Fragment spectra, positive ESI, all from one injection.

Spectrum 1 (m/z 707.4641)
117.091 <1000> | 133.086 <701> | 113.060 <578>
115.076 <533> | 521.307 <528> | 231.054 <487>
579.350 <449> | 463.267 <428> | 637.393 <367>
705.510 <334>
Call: Fragments with one fitting formula: 117.091 C6H13O2+, 115.076 C6H11O2+, 113.060 C6H9O2+. RT = 27.8 min

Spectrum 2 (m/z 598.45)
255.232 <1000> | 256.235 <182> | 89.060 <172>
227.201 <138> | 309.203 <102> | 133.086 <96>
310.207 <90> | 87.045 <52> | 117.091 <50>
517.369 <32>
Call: Fragments with one fitting formula: 133.086 C6H13O3+, 89.060 C4H9O2+, 87.045 C4H7O2+. Often a marker: 89.060 (polyethylene glycol unit); isomers are possible. RT = 27.8 min

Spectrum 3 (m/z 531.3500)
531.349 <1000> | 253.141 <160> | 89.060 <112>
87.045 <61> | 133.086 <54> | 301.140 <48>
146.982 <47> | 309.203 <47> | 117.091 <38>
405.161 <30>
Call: Fragments with one fitting formula: 133.086 C6H13O3+, 117.091 C6H13O2+, 89.060 C4H9O2+, 87.045 C4H7O2+. Often a marker: 133.086 (polyethylene glycol unit), 89.060 (polyethylene glycol unit); isomers are possible. RT = 27.7 min

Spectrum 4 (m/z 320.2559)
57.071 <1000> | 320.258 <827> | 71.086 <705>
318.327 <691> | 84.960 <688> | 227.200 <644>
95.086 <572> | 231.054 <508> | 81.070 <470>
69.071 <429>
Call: Fragments with one fitting formula: 95.086 C7H11+, 81.070 C6H9+, 71.086 C5H11+, 69.071 C5H9+, 57.071 C4H9+. RT = 27.5 min

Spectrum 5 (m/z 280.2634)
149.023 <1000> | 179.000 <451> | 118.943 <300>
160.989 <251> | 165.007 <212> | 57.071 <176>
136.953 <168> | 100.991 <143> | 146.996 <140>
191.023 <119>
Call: Fragments with one fitting formula: 57.071 C4H9+. RT = 27.6 min

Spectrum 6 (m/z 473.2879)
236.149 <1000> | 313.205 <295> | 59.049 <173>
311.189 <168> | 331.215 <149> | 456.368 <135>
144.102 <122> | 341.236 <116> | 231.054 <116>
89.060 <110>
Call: Fragments with one fitting formula: 89.060 C4H9O2+, 59.049 C3H7O+. RT = 27.6 min

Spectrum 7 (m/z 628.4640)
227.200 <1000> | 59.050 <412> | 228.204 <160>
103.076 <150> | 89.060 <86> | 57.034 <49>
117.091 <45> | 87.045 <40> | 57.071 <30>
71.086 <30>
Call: Fragments with one fitting formula: 103.076 C5H11O2+, 89.060 C4H9O2+, 59.050 C3H7O+. RT = 27.5 min

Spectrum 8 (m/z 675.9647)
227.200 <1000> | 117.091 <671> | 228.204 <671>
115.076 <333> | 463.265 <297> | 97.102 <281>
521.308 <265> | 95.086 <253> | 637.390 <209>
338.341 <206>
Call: Fragments with one fitting formula: 117.091 C6H13O2+, 115.076 C6H11O2+, 97.102 C7H13+, 95.086 C7H11+. RT = 27.6 min

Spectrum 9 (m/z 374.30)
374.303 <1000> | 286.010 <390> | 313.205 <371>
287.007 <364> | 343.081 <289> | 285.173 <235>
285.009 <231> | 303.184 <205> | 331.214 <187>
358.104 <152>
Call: Not annotated. RT = 27.7 min

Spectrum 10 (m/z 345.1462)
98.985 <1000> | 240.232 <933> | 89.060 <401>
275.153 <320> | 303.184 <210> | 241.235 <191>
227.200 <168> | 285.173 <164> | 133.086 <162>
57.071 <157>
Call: Fragments with one fitting formula: 89.060 C4H9O2+, 57.071 C4H9+. Often a marker: 89.060 (polyethylene glycol unit); isomers are possible. RT = 27.8 min

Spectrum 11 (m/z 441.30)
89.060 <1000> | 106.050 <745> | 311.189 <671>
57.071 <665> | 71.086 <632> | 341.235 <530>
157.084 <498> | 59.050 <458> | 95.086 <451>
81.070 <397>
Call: Fragments with one fitting formula: 106.050 C3H8NO3+, 95.086 C7H11+, 89.060 C4H9O2+, 81.070 C6H9+, 71.086 C5H11+, 59.050 C3H7O+, 57.071 C4H9+. Often a marker: 89.060 (polyethylene glycol unit); isomers are possible. RT = 27.8 min

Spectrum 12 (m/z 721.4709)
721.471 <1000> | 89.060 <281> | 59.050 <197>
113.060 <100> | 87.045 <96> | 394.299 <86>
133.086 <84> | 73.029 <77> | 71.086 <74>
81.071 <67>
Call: Fragments with one fitting formula: 133.086 C6H13O3+, 113.060 C6H9O2+, 89.060 C4H9O2+, 87.045 C4H7O2+, 81.071 C6H9+, 73.029 C3H5O2+, 71.086 C5H11+, 59.050 C3H7O+. Often a marker: 133.086 (polyethylene glycol unit), 89.060 (polyethylene glycol unit); isomers are possible. RT = 27.5 min

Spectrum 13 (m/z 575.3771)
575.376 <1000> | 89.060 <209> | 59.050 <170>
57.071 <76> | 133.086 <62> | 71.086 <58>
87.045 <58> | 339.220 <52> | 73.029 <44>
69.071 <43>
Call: Fragments with one fitting formula: 133.086 C6H13O3+, 89.060 C4H9O2+, 87.045 C4H7O2+, 73.029 C3H5O2+, 71.086 C5H11+, 69.071 C5H9+, 59.050 C3H7O+, 57.071 C4H9+. Often a marker: 133.086 (polyethylene glycol unit), 89.060 (polyethylene glycol unit); isomers are possible. RT = 27.6 min

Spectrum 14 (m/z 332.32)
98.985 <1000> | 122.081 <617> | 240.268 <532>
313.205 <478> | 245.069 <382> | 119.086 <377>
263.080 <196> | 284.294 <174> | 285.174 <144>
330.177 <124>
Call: Fragments with one fitting formula: 122.081 C4H12NO3+, 119.086 C9H11+. RT = 27.6 min

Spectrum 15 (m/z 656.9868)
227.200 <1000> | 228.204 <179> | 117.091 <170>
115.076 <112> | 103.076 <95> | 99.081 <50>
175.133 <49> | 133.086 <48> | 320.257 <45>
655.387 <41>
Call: Fragments with one fitting formula: 117.091 C6H13O2+, 115.076 C6H11O2+, 103.076 C5H11O2+. RT = 27.8 min

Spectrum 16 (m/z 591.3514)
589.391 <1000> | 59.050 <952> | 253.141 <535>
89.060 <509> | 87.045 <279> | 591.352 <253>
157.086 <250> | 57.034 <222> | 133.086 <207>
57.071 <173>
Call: Fragments with one fitting formula: 89.060 C4H9O2+, 87.045 C4H7O2+, 59.050 C3H7O+, 57.071 C4H9+. Often a marker: 89.060 (polyethylene glycol unit); isomers are possible. RT = 27.6 min

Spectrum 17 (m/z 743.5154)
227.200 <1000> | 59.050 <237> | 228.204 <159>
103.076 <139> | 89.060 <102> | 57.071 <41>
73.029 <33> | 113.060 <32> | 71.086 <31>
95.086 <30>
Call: Fragments with one fitting formula: 103.076 C5H11O2+, 89.060 C4H9O2+, 59.050 C3H7O+. RT = 27.5 min

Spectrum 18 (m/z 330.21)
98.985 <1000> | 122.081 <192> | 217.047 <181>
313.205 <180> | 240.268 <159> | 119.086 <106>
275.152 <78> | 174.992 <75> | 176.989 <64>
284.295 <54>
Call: Fragments with one fitting formula: 122.081 C4H12NO3+, 119.086 C9H11+. RT = 27.5 min

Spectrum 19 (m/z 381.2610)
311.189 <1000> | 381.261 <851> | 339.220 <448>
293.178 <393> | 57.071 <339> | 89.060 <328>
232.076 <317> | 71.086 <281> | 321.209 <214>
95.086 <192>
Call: Fragments with one fitting formula: 95.086 C7H11+, 89.060 C4H9O2+, 71.086 C5H11+, 57.071 C4H9+. Often a marker: 89.060 (polyethylene glycol unit); isomers are possible. RT = 27.7 min

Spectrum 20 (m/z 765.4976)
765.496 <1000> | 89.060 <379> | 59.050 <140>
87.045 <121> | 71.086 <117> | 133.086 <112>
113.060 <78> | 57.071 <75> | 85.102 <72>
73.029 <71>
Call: Fragments with one fitting formula: 133.086 C6H13O3+, 113.060 C6H9O2+, 89.060 C4H9O2+, 87.045 C4H7O2+, 85.102 C6H13+, 73.029 C3H5O2+, 71.086 C5H11+, 59.050 C3H7O+, 57.071 C4H9+. Often a marker: 133.086 (polyethylene glycol unit), 89.060 (polyethylene glycol unit); isomers are possible. RT = 27.7 min

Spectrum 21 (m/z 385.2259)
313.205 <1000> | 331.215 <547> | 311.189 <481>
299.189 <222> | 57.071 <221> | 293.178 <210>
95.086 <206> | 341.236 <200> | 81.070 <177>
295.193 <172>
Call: Fragments with one fitting formula: 95.086 C7H11+, 81.070 C6H9+, 57.071 C4H9+. RT = 27.5 min

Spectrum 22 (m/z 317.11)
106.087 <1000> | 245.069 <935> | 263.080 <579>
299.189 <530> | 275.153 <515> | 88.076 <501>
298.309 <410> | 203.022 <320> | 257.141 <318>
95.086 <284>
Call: Fragments with one fitting formula: 106.087 C4H12NO2+, 95.086 C7H11+, 88.076 C4H10NO+. RT = 27.8 min

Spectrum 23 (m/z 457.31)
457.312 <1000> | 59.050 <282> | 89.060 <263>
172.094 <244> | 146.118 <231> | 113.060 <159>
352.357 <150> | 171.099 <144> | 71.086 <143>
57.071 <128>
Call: Fragments with one fitting formula: 113.060 C6H9O2+, 89.060 C4H9O2+, 71.086 C5H11+, 59.050 C3H7O+, 57.071 C4H9+. Often a marker: 89.060 (polyethylene glycol unit); isomers are possible. RT = 27.8 min

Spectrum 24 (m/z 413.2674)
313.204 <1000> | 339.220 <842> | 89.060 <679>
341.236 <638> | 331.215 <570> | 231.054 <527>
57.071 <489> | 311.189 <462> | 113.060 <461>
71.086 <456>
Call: Fragments with one fitting formula: 113.060 C6H9O2+, 89.060 C4H9O2+, 71.086 C5H11+, 57.071 C4H9+. Often a marker: 89.060 (polyethylene glycol unit); isomers are possible. RT = 27.7 min

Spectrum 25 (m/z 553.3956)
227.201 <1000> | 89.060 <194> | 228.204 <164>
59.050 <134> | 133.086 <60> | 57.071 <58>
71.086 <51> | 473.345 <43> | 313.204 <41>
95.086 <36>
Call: Fragments with one fitting formula: 133.086 C6H13O3+, 89.060 C4H9O2+, 71.086 C5H11+, 59.050 C3H7O+, 57.071 C4H9+. Often a marker: 89.060 (polyethylene glycol unit); isomers are possible. RT = 27.6 min

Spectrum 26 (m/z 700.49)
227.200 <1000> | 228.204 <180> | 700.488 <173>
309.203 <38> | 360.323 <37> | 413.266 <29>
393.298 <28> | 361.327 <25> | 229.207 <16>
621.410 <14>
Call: No confident match or formula. RT = 27.8 min

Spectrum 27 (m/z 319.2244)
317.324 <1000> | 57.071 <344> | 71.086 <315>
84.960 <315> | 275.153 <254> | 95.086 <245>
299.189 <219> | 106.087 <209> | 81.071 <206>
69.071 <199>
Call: Fragments with one fitting formula: 106.087 C4H12NO2+, 95.086 C7H11+, 81.071 C6H9+, 71.086 C5H11+, 69.071 C5H9+. RT = 27.8 min

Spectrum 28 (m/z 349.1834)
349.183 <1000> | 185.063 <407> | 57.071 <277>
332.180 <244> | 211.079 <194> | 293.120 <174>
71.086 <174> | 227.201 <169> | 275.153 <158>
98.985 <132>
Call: Fragments with one fitting formula: 71.086 C5H11+, 57.071 C4H9+. RT = 27.6 min

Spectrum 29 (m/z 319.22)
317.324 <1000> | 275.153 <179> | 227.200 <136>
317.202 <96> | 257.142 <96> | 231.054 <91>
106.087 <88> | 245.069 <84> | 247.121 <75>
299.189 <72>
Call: Fragments with one fitting formula: 106.087 C4H12NO2+. RT = 27.6 min

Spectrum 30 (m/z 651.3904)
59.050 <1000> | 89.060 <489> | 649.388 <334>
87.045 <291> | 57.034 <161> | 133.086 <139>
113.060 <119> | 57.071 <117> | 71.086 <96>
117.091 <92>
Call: Fragments with one fitting formula: 133.086 C6H13O3+, 117.091 C6H13O2+, 89.060 C4H9O2+, 87.045 C4H7O2+, 71.086 C5H11+, 59.050 C3H7O+, 57.034 C3H5O+. Often a marker: 89.060 (polyethylene glycol unit); isomers are possible. RT = 27.8 min

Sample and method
Species: Theonella swinhoei
Instrument: Q Exactive
Preparation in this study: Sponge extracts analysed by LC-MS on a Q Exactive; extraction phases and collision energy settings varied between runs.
Study design: Extracts of Theonella swinhoei (white chemotype) sponges from Israel and Japan were analysed by LC-MS to study production of theonellamide peptides. Runs cover whole sponge, separated cell fractions and different extraction or acquisition settings.
Data set: Theonella swinhoei (white chemotype)
